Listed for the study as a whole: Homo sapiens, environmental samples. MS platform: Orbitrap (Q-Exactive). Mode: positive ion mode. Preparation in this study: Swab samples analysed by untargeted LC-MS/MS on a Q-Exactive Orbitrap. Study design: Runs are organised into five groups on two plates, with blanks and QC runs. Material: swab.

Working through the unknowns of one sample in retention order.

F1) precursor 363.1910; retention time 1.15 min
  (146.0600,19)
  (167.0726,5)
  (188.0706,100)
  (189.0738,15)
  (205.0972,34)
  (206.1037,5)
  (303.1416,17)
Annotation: Tentative composition C19H27N2O5+.
Assigned peaks: 205.0972 C11H13N2O2+; 188.0706 C11H10NO2+; 146.0600 C9H8NO+

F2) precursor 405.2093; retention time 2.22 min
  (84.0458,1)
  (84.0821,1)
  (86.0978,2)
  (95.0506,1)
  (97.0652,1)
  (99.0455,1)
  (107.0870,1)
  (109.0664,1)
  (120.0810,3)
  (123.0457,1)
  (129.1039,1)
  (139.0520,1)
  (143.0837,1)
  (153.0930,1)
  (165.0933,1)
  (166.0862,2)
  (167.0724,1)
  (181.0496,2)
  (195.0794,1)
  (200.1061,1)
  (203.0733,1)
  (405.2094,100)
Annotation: Low-mass fragments fit 120.0810 C8H10N+, 97.0652 C6H9O+. No confident formula. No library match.

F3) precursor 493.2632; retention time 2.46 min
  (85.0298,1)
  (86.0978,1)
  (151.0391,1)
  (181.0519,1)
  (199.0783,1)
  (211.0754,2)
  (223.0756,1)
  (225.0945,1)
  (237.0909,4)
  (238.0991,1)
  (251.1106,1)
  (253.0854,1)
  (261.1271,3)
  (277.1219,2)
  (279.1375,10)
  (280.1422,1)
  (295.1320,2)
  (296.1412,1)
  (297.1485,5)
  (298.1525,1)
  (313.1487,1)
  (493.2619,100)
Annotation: Tentative composition C21H42NaO11+. Another ion of the same compound would help confirm this.

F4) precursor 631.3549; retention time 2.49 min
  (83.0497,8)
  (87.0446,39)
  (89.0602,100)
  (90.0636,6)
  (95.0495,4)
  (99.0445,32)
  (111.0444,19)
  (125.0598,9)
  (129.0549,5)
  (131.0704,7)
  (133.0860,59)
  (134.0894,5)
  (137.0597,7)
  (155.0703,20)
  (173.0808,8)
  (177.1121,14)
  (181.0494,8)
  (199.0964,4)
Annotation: Likely formula C28H54O15 ([M+H]+, ion C28H55O15+).
Possible structures for C28H54O15 [M+H]+ (probability): OCCOCCOCCOCCOCCOCCOC1COC2C(OCCOCCOCCOCCOCCO)COC12 (in silico): 0.17; not listed: 0.83
Assigned peaks: 199.0964 C10H15O4+; 181.0494 C9H9O4+; 177.1121 C8H17O4+; 173.0808 C8H13O4+; 155.0703 C8H11O3+; 137.0597 C8H9O2+; 133.0860 C6H13O3+; 131.0704 C6H11O3+; 129.0549 C6H9O3+; 125.0598 C7H9O2+; 111.0444 C6H7O2+; 99.0445 C5H7O2+; 95.0495 C6H7O+; 89.0602 C4H9O2+; 87.0446 C4H7O2+; 83.0497 C5H7O+

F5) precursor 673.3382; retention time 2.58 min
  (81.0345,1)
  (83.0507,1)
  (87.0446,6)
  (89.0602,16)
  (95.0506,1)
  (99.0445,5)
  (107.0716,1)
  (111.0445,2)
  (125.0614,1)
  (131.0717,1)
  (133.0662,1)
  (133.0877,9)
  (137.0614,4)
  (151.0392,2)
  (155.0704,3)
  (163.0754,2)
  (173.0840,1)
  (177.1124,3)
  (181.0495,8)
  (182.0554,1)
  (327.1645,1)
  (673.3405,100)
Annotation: Low-mass fragments fit 155.0704 C8H11O3+, 111.0445 C6H7O2+, 99.0445 C5H7O2+, 89.0602 C4H9O2+, 87.0446 C4H7O2+. No confident formula. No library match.

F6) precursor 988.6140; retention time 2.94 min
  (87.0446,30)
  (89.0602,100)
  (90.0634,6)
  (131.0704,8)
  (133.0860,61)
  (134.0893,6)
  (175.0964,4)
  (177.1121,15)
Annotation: Low-mass fragments fit 133.0860 C6H13O3+, 131.0704 C6H11O3+, 89.0602 C4H9O2+, 87.0446 C4H7O2+. No confident formula. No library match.

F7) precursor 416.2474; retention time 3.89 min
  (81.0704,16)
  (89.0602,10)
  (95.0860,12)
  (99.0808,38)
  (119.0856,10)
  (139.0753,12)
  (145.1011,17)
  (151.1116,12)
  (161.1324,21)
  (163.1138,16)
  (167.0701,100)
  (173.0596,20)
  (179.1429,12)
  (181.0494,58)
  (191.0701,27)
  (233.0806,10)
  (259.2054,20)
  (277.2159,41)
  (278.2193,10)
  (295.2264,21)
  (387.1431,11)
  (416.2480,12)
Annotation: Low-mass fragments fit 161.1324 C12H17+, 151.1116 C10H15O+, 145.1011 C11H13+, 119.0856 C9H11+, 99.0808 C6H11O+, 95.0860 C7H11+, 89.0602 C4H9O2+, 81.0704 C6H9+. Candidate ion formulas, none certain: C21H38NO5S+ (score 0.26, explains 85%). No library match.

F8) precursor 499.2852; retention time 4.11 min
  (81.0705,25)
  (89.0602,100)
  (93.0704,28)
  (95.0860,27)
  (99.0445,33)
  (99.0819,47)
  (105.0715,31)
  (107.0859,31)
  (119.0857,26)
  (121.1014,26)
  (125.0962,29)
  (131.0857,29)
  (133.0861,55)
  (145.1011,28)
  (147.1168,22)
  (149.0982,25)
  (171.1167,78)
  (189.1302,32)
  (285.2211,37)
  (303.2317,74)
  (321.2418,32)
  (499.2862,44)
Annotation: Low-mass fragments fit 171.1167 C13H15+, 147.1168 C11H15+, 145.1011 C11H13+, 133.0861 C6H13O3+, 131.0857 C10H11+, 125.0962 C8H13O+, 121.1014 C9H13+, 119.0857 C9H11+, 107.0859 C8H11+, 99.0445 C5H7O2+, 95.0860 C7H11+, 93.0704 C7H9+, 89.0602 C4H9O2+, 81.0705 C6H9+. No confident formula. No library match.

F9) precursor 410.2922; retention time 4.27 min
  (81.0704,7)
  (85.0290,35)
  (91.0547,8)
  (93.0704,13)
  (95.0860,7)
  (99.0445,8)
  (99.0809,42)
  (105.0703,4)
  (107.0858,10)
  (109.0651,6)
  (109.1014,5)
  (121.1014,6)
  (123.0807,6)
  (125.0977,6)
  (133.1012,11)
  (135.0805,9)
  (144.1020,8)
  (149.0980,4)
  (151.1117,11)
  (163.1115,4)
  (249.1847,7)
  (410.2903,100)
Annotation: Low-mass fragments fit 151.1117 C10H15O+, 144.1020 C7H14NO2+, 135.0805 C9H11O+, 133.1012 C10H13+, 123.0807 C8H11O+, 121.1014 C9H13+, 109.1014 C8H13+, 109.0651 C7H9O+, 107.0858 C8H11+, 105.0703 C8H9+, 99.0809 C6H11O+, 99.0445 C5H7O2+, 95.0860 C7H11+, 93.0704 C7H9+, 91.0547 C7H7+, 85.0290 C4H5O2+, 81.0704 C6H9+. No confident formula. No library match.

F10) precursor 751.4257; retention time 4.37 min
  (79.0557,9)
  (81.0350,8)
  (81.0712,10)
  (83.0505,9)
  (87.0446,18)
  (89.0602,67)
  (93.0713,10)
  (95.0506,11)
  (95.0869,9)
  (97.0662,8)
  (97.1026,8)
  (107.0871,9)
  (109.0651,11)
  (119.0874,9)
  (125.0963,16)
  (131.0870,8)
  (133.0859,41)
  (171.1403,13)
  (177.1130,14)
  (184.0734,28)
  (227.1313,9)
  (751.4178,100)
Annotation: Low-mass fragments fit 133.0859 C6H13O3+, 125.0963 C8H13O+, 109.0651 C7H9O+, 89.0602 C4H9O2+, 87.0446 C4H7O2+. No confident formula. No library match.

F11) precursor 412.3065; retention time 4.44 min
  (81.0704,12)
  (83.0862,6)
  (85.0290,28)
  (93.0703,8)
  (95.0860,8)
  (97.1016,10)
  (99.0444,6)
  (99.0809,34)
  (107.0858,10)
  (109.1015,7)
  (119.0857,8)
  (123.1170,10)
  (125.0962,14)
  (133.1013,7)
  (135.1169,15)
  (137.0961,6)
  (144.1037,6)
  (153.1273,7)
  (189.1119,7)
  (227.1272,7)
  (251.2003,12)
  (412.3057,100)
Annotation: Likely formula C23H41NO5 ([M+H]+, ion C23H42NO5+).
Assigned peaks: 412.3057 C23H42NO5+ precursor; 251.2003 C16H27O2+; 227.1272 C12H19O4+; 189.1119 C9H17O4+; 153.1273 C10H17O+; 137.0961 C9H13O+; 135.1169 C10H15+; 133.1013 C10H13+; 125.0962 C8H13O+; 123.1170 C9H15+; 119.0857 C9H11+; 109.1015 C8H13+; 107.0858 C8H11+; 99.0809 C6H11O+; 99.0444 C5H7O2+; 97.1016 C7H13+; 95.0860 C7H11+; 93.0703 C7H9+; 85.0290 C4H5O2+; 83.0862 C6H11+; 81.0704 C6H9+

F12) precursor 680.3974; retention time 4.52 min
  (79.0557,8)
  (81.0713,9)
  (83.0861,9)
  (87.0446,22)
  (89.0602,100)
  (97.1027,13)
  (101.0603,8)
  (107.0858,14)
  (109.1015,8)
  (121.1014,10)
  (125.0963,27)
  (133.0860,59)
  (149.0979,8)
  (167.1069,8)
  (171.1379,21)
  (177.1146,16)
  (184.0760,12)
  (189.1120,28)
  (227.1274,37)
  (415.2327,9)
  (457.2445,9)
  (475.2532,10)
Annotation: Low-mass fragments fit 171.1379 C10H19O2+, 133.0860 C6H13O3+, 125.0963 C8H13O+, 121.1014 C9H13+, 109.1015 C8H13+, 107.0858 C8H11+, 101.0603 C5H9O2+, 89.0602 C4H9O2+, 87.0446 C4H7O2+, 83.0861 C6H11+. Candidate ion formulas, none certain: C36H58NO11+ (score 0.12, explains 89%). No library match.

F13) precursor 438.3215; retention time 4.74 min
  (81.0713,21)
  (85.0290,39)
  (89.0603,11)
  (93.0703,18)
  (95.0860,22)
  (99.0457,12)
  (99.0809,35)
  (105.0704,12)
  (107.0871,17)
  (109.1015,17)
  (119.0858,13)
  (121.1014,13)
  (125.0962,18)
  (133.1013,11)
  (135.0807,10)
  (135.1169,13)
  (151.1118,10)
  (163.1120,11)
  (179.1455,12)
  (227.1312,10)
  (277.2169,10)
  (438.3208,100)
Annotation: Tentative composition C25H44NO5+.
Assigned peaks: 438.3208 C25H44NO5+ precursor; 277.2169 C18H29O2+; 227.1312 C15H17NO+•; 163.1120 C11H15O+; 151.1118 C10H15O+; 135.1169 C10H15+; 135.0807 C9H11O+; 133.1013 C10H13+; 125.0962 C8H13O+; 121.1014 C9H13+; 119.0858 C9H11+; 109.1015 C8H13+; 105.0704 C8H9+; 99.0809 C6H11O+; 95.0860 C7H11+; 93.0703 C7H9+; 85.0290 C4H5O2+

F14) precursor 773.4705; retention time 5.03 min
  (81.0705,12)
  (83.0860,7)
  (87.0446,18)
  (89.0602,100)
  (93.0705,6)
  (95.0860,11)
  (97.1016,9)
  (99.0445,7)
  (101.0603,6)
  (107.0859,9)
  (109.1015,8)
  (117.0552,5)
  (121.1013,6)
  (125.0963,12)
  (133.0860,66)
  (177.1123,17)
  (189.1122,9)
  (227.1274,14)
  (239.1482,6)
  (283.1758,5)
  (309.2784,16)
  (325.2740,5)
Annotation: Low-mass fragments fit 133.0860 C6H13O3+, 125.0963 C8H13O+, 121.1013 C9H13+, 117.0552 C5H9O3+, 109.1015 C8H13+, 107.0859 C8H11+, 101.0603 C5H9O2+, 99.0445 C5H7O2+, 97.1016 C7H13+, 95.0860 C7H11+, 93.0705 C7H9+, 89.0602 C4H9O2+, 87.0446 C4H7O2+, 83.0860 C6H11+, 81.0705 C6H9+. No confident formula. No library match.

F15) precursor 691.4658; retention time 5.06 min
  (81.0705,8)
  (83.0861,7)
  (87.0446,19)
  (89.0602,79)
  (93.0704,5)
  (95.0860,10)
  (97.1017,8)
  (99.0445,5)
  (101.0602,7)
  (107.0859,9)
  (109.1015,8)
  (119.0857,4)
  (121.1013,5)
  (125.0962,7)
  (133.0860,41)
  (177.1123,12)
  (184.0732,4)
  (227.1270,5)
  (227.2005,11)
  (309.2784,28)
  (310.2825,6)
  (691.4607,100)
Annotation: Low-mass fragments fit 133.0860 C6H13O3+, 125.0962 C8H13O+, 121.1013 C9H13+, 119.0857 C9H11+, 109.1015 C8H13+, 107.0859 C8H11+, 101.0602 C5H9O2+, 99.0445 C5H7O2+, 97.1017 C7H13+, 95.0860 C7H11+, 93.0704 C7H9+, 89.0602 C4H9O2+, 87.0446 C4H7O2+, 83.0861 C6H11+, 81.0705 C6H9+. No confident formula. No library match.

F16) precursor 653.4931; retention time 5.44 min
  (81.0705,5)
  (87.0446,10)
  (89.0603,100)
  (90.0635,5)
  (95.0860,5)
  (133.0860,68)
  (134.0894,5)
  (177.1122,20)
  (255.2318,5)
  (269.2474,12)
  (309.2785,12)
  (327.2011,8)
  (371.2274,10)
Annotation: Low-mass fragments fit 133.0860 C6H13O3+, 95.0860 C7H11+, 89.0603 C4H9O2+, 87.0446 C4H7O2+. No confident formula. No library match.

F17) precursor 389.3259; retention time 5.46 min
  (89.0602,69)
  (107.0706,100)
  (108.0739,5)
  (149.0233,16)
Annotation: [M+H]+ of C22H44O5; a weak lead is 2-(2-hydroxyethoxy)ethyl 12-hydroxyoctadecanoate, CCCCCCC(O)CCCCCCCCCCC(=O)OCCOCCO or something close to it.
Possible structures for C22H44O5 [M+H]+ (probability): 2-(2-hydroxyethoxy)ethyl 12-hydroxyoctadecanoate, CCCCCCC(O)CCCCCCCCCCC(=O)OCCOCCO: 0.30; CCCCCCCCC(O)CCCCCCCCC(=O)OCCOCCO (in silico): 0.03; not listed: 0.67
Assigned peaks: 107.0706 C4H11O3+

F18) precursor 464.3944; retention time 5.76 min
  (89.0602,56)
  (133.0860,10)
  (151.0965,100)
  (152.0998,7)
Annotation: Low-mass fragments fit 133.0860 C6H13O3+, 89.0602 C4H9O2+. Candidate ion formulas, none certain: C25H54NO6+ (score 0.82, explains 84%). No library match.

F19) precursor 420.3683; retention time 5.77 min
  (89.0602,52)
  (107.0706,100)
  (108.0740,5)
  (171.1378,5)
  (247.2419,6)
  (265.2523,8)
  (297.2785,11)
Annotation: Likely formula C23H46O5 ([M+NH4]+, ion C23H50NO5+).
Assigned peaks: 171.1378 C10H19O2+; 107.0706 C4H11O3+

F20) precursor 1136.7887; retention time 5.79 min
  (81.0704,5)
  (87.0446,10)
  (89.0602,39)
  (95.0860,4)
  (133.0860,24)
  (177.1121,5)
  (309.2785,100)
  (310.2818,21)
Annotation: Low-mass fragments fit 133.0860 C6H13O3+, 89.0602 C4H9O2+, 87.0446 C4H7O2+. No confident formula. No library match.

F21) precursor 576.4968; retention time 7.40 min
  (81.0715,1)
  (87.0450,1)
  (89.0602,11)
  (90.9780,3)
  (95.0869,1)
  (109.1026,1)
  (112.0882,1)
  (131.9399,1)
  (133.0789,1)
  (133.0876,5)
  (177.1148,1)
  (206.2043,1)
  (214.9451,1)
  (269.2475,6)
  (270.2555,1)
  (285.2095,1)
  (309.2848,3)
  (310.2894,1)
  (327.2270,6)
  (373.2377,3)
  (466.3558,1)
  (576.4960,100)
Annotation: The ion is C34H67NNaO4+. Another ion of the same compound would help confirm this.
